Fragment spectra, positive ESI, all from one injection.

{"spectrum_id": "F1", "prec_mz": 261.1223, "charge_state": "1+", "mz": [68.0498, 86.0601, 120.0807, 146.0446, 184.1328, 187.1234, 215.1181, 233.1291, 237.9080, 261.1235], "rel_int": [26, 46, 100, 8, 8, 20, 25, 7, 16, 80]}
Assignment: Likely cyclo(-L-Phe-D-6-Hyp), O=C1C(Cc2ccccc2)N=C(O)C2(O)CCCN12 or a close isomer (C14H16N2O3, [M+H]+). Class: Carboxylic acids and derivatives. Confidence 0.70. It comes off at 129 s.
Chance of each structure for C14H16N2O3 [M+H]+: cyclo(Phe-4-Hyp), O=C1C(Cc2ccccc2)N=C(O)C2CC(O)CN12, p=0.30; cyclo(-L-Phe-D-6-Hyp), O=C1C(Cc2ccccc2)N=C(O)C2(O)CCCN12, p=0.22; O=C1NC(Cc2ccccc2)C(=O)N2CCC(O)C12, p=0.08; 3S-hydroxylcyclo(S-Pro-S-Phe), O=C1NC(Cc2ccccc2)C(=O)N2C(O)CCC12, p=0.06; other, p=0.34
Peak formulas, by exact mass: 68.0498 C4H6N+ loss of C10H11NO3; 86.0601 C4H8NO+ loss of C10H9NO2; 120.0807 C8H10N+ loss of C6H7NO3; 187.1234 C12H15N2+ loss of C2H2O3; 215.1181 C13H15N2O+ loss of CH2O2; 233.1291 C13H17N2O2+ loss of CO; 261.1235 C14H17N2O3+ (precursor)

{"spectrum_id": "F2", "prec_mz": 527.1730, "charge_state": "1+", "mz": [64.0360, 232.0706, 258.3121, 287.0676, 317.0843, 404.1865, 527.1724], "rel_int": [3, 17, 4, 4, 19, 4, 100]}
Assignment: Ion formula probably C22H32NaO13+. Confidence 0.83. It comes off at 132 s.
Chance of each structure for C22H32O13 [M+Na]+: Tinosinen, COc1cc(C=CCO)cc(OC)c1OC1OC(CO)C(O)C(OC2OCC(O)(CO)C2O)C1O, p=0.39; COc1cc(C=CCO)cc(OC)c1OC1OC(CO)C(O)C(O)C1OC1OCC(O)(CO)C1O, p=0.11; COc1cc(C=CCO)cc(OC)c1OC1OCC(O)(COC2OC(CO)C(O)C(O)C2O)C1O, p=0.09; COc1cc(C=CCO)cc(OC)c1OC1OC(CO)C(O)C(OC2OCC(O)(OC)C2O)C1O, p=0.04; COc1cc(C=CCO)cc(OC)c1OC1OC(COC2OCC(O)(CO)C2O)C(O)C(O)C1O, p=0.03; other, p=0.34
Peak formulas, by exact mass: 232.0706 C11H13NaO4+•; 317.0843 C11H18NaO9+; 527.1724 C22H32NaO13+ (precursor)

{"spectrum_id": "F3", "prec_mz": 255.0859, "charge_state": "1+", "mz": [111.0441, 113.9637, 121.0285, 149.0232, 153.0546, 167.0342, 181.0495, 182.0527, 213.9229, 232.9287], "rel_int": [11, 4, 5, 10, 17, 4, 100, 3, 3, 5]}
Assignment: Likely formula C12H14O6 ([M+H]+, ion C12H15O6+). Confidence 0.88. It comes off at 133 s.
Peak formulas, by exact mass: 111.0441 C6H7O2+ loss of C6H8O4; 121.0285 C7H5O2+ loss of C5H10O4; 149.0232 C8H5O3+ loss of C4H10O3; 153.0546 C8H9O3+ loss of C4H6O3; 167.0342 C8H7O4+ loss of C4H8O2; 181.0495 C9H9O4+ loss of C3H6O2

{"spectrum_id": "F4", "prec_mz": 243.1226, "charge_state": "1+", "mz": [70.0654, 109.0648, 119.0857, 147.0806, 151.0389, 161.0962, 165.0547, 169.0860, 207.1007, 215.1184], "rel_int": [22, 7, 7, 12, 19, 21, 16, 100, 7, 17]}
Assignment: Low-mass fragments fit 119.0857 C9H11+, 109.0648 C7H9O+, 70.0654 C4H8N+. Commonly read as 70.0654 (proline immonium), though other structures fit. It comes off at 136 s.

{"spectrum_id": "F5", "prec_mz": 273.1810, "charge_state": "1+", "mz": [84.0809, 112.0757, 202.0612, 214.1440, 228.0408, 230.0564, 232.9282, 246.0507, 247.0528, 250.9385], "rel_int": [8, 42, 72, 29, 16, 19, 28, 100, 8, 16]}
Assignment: Ion formula C13H25N2O4+; adduct and structure open. Another ion of the same compound would help confirm this. It comes off at 138 s.

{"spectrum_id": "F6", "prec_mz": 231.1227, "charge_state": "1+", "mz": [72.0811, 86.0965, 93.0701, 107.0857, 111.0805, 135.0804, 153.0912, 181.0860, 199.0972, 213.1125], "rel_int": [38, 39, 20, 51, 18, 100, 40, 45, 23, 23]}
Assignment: Neutral losses: H2O to 213.1125, CH4O to 199.0972. Low-mass fragments fit 111.0805 C7H11O+, 107.0857 C8H11+, 93.0701 C7H9+, 86.0965 C5H12N+, 72.0811 C4H10N+. Commonly read as 86.0965 (leucine or isoleucine immonium), though other structures fit. It comes off at 143 s.

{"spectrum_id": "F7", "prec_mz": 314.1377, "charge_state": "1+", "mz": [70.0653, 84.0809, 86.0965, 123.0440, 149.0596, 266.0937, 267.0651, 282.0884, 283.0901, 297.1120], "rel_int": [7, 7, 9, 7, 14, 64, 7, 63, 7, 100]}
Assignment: Ion formula probably C18H20NO4+. Confidence 0.74. It comes off at 144 s.
Peak formulas, by exact mass: 70.0653 C4H8N+; 84.0809 C5H10N+; 86.0965 C5H12N+; 123.0440 C7H7O2+ loss of C11H13NO2; 149.0596 C9H9O2+ loss of C9H11NO2; 266.0937 C17H14O3+•; 282.0884 C17H14O4+•; 297.1120 C18H17O4+ loss of NH3

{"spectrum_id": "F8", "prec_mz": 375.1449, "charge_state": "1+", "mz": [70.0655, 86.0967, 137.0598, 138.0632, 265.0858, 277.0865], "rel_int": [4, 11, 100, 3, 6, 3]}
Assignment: Formula candidates: C21H19N4O3+, score 0.44. Low-mass fragments fit 86.0967 C5H12N+. It comes off at 153 s.

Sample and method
Source: Rattus norvegicus
Acquired on: maXis
Method: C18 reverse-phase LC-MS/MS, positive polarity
Material: feces
Data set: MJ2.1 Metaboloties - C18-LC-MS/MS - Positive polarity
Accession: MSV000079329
